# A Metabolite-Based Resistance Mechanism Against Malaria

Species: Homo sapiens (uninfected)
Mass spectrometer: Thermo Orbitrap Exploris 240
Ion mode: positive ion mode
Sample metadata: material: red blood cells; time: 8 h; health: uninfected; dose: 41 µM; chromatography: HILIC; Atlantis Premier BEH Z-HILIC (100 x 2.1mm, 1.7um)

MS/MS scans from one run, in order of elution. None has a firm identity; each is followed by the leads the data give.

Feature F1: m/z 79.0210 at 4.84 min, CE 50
41.8986;2
42.0337;2
43.6121;2
47.3267;3
49.8985;2
52.9552;2
53.2621;2
53.7544;2
61.0106;12 C2H5S+
62.0183;3
63.9977;23
79.0211;100 precursor
Annotation: Likely Dimethyl sulfoxide, C[S+](C)[O-] (C2H6OS, [M+H]+). Confidence 0.89.
Ranked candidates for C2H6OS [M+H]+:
  0.89 Dimethyl sulfoxide, C[S+](C)[O-]
  0.11 something else

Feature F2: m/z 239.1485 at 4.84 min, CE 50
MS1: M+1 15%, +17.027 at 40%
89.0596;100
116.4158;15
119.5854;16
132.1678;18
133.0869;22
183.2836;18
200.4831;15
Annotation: C10H23O6+; most likely C10H22O6 as [M+H]+. No structure assigned.

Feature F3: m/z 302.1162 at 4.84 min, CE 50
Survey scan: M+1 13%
60.0808;32 C3H10N+
112.0226;15
125.0164;25 C5H5N2S+
128.1468;16
139.0322;100 C6H7N2S+
167.0271;68 C7H7N2OS+
199.0532;91 C8H11N2O2S+
209.0337;15
249.0209;17
258.1281;25
299.9641;16
Annotation: C12H20N3O4S+; most likely C12H19N3O4S as [M+H]+. No structure assigned. Likely class: Carboxylic acids and derivatives. Confidence 0.74.
Ranked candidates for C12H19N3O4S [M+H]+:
  0.20 COC(=O)CSc1ncc(CC(C(=O)[O-])[N+](C)(C)C)[nH]1 (in silico)
  0.80 something else

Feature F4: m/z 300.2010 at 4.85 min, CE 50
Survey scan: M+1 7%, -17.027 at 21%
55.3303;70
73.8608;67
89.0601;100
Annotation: Best ion formula, uncertain: C12H30NO7+. This scan alone may not settle the call. Much of the strong signal is not assigned to this ion.

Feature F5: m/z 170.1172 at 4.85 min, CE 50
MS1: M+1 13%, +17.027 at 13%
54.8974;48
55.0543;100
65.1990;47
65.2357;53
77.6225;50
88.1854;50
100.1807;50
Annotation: Composition C9H16NO2+; not identified further. This scan alone may not settle the call. Much of the strong signal is not assigned to this ion.

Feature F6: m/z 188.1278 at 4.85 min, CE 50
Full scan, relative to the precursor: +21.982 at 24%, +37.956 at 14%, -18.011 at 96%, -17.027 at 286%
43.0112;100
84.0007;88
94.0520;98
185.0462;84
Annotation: Best ion formula, uncertain: C9H18NO3+. Much of the strong signal is not assigned to this ion.

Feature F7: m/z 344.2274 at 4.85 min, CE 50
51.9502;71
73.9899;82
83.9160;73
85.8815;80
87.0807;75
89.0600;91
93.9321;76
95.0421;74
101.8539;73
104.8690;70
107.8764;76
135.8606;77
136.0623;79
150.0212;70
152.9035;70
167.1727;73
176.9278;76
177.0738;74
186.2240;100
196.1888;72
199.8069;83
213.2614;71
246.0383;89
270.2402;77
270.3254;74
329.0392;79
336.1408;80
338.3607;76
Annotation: Best ion formula, uncertain: C14H34NO8+. This scan alone may not settle the call. Much of the strong signal is not assigned to this ion.

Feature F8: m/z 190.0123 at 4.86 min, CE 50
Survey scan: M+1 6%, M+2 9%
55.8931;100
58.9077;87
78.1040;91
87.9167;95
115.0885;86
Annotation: Composition C5H5KN5O+; not identified further. Another ion of the same compound would help confirm this. Much of the strong signal is not assigned to this ion.

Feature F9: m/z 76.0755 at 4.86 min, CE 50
58.0650;36 C3H8N+
59.0729;83
59.5997;8
63.5879;7
72.4786;8
72.9041;8
76.0756;100 precursor
Annotation: C3H10NO+; most likely C3H9NO as [M+H]+. No structure assigned. Confidence 0.89. The spectrum may be mixed.
Ranked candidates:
  0.37 Trimethylamine N-oxide, C[N+](C)(C)[O-] as [M+H]+
  0.05 Hydroxytrimethylaminium, C[N+](C)(C)O as [M]+
  0.04 N-methylethanamine oxide, CC[NH+](C)[O-] as [M+H]+
  0.54 something else

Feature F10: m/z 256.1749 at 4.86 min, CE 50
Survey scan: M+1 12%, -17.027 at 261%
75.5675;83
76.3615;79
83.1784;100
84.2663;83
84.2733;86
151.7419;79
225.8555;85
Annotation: Best ion formula, uncertain: C10H26NO6+. This scan alone may not settle the call. Much of the strong signal is not assigned to this ion.

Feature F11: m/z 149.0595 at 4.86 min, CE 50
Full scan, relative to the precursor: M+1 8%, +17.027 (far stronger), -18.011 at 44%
68.8995;33
79.0546;43 C6H7+
91.0543;55 C7H7+
93.0700;63 C7H9+
103.0543;100 C8H7+
121.0653;51 C8H9O+
Annotation: C9H9O2+; most likely C9H8O2 as [M+H]+. No structure assigned. Confidence 0.73.
Ranked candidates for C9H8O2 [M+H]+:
  0.16 3-Isochromanone, O=C1Cc2ccccc2CO1
  0.04 3-methylidene-4,7-dihydro-2-benzofuran-1-one, C=C1OC(=O)C2=C1CC=CC2
  0.80 something else

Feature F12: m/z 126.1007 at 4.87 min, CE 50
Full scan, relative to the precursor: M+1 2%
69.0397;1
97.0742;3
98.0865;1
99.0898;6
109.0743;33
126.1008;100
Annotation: Losses from the precursor: NH3 to 109.0743, HCN to 99.0898.

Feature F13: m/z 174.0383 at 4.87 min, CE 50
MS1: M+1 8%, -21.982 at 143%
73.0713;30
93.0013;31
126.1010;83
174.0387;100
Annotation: Composition C5H5N5NaO+; not identified further. Another ion of the same compound would help confirm this. Much of the strong signal is not assigned to this ion.

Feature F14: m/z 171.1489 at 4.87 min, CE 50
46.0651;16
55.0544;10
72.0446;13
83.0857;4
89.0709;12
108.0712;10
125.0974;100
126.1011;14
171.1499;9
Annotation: C9H19N2O+; most likely C9H18N2O as [M+H]+. No structure assigned. The spectrum may be mixed.

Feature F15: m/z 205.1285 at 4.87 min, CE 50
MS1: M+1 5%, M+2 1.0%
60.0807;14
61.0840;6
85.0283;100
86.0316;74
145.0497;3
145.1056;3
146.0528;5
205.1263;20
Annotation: Unassigned.
